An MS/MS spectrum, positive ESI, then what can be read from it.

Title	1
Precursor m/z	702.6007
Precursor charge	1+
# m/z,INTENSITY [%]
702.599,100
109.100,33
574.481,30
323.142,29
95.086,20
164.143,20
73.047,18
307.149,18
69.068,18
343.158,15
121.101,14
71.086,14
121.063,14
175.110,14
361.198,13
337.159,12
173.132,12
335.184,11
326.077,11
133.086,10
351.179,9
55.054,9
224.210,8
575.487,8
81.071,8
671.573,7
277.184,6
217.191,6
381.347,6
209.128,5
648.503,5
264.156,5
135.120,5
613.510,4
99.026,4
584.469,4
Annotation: Small ions: 173.132 C13H17+, 164.143 C11H18N+, 133.086 C6H13O3+, 121.101 C9H13+, 109.100 C8H13+, 95.086 C7H11+, 71.086 C5H11+, 55.054 C4H7+. RT 764 s.

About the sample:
Species: Tunicata
MS platform: 6545 Q-TOF LC/MS
Preparation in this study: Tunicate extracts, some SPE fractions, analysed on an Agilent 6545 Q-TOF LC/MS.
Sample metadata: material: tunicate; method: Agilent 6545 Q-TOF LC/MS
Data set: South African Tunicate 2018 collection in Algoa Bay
